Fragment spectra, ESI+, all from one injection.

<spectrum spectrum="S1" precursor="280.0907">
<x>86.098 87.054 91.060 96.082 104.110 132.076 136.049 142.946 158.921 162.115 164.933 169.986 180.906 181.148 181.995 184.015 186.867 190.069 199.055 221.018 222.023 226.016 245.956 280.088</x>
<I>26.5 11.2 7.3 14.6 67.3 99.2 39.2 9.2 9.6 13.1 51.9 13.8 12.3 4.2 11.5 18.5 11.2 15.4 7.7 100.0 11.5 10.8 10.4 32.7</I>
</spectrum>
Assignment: Best ion formula, uncertain: C8H20NNaO6P+. Retention time: 0.3 min.

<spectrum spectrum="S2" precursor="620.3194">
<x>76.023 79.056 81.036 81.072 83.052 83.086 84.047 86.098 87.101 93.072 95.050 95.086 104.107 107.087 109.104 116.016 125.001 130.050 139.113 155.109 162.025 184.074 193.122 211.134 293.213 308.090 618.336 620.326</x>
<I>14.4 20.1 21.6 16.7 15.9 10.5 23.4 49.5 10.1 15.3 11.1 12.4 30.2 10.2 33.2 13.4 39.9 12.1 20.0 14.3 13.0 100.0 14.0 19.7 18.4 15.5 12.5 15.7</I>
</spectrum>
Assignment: Best ion formula, uncertain: C27H52NNaO11P+. This ion alone may not settle the call. Confidence 0.85. Retention time: 2.7 min.
Peak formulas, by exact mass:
79.056 C6H7+
81.036 C5H5O+
81.072 C6H9+
83.052 C5H7O+
83.086 C6H11+
86.098 C5H12N+
93.072 C7H9+
104.107 C5H14NO+
107.087 C8H11+
109.104 C8H13+
139.113 C9H15O+
155.109 C9H15O2+
620.326 C27H52NNaO11P+ precursor

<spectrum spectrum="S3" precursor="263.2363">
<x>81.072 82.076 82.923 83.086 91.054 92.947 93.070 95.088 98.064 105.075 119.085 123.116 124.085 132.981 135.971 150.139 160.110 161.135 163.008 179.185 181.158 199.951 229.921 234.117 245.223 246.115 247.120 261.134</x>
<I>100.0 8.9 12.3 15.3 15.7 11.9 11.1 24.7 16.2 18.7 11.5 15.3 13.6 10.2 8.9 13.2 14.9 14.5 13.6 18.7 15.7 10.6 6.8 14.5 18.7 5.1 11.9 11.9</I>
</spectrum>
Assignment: Best ion formula, uncertain: C18H31O+. Retention time: 4.5 min.

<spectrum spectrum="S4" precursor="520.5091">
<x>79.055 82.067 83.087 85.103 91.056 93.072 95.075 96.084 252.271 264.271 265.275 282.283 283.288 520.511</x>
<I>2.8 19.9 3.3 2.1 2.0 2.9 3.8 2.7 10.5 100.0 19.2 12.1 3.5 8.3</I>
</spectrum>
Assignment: Probably Cer 34:1;O2, C34H67NO3, as [M+H-H2O]+. Confidence 0.86. Retention time: 5.2 min.
Peak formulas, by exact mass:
82.067 C5H8N+
252.271 C17H34N+
264.271 C18H34N+
282.283 C18H36NO+
520.511 C34H66NO2+ precursor

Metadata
Species: Mus musculus
Mass spectrometer: maXis
Study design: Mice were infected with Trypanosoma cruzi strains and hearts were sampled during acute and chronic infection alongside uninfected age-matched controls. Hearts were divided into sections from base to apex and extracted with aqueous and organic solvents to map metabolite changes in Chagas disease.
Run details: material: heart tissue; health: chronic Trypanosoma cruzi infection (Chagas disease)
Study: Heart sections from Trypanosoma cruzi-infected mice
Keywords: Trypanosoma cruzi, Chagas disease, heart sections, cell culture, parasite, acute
